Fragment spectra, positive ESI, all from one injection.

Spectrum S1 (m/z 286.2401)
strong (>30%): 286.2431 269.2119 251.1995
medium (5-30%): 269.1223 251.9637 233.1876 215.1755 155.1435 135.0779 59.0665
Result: Small ions: 155.1435 C10H19O+. Elutes at 8.1 min.

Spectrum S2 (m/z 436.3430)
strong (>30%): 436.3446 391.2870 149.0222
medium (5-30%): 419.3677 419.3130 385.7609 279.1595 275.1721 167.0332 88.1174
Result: Tentative composition C26H46NO4+. A better scan would help confirm this. Elutes at 8.0 min.

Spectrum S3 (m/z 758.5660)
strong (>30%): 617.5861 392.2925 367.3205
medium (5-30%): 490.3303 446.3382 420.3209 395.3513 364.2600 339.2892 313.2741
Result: Tentative formulas, best first: C42H81NO8P+, score 0.68. The first would be C42H80NO8P as [M+H]+. Assuming C42H81NO8P+: fragment formulas: 617.5861 C41H77O3+, 490.3303 C25H49NO6P+, 446.3382 C24H49NO4P+, 395.3513 C25H47O3+, 392.2925 C20H43NO4P+, 367.3205 C23H43O3+, 364.2600 C18H39NO4P+, 339.2892 C21H39O3+, 313.2741 C19H37O3+. Elutes at 8.1 min.

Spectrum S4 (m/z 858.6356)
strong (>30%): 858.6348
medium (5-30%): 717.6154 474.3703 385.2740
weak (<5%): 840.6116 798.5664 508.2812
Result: Tentatively the lipid PE O-46:8 (C51H88NO7P, [M+H]+). Confidence 0.70. Elutes at 8.1 min.
Peak assignments: 385.2740 = C25H37O3+ | 474.3703 = C26H53NO4P+ | 508.2812 = C27H43NO6P+ | 858.6348 = C51H89NO7P+ precursor

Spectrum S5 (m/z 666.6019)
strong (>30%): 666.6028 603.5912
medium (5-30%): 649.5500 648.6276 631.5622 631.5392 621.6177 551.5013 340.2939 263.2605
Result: Tentative composition C41H80NO5+. Elutes at 8.0 min.

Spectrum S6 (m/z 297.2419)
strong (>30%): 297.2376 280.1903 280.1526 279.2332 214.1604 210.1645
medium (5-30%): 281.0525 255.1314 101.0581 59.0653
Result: Losses from the precursor: H2O to 279.2332. Elutes at 8.1 min.

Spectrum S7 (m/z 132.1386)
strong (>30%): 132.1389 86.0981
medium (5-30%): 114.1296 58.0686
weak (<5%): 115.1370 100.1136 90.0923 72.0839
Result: The ion is C7H18NO+. A better scan would help confirm this. Elutes at 8.1 min.

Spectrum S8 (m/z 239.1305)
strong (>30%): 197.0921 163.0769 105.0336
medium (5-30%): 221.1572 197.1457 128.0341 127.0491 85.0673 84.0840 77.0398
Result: No confident match or formula. Elutes at 8.0 min.

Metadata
Sample: run type: pooled QC
Project: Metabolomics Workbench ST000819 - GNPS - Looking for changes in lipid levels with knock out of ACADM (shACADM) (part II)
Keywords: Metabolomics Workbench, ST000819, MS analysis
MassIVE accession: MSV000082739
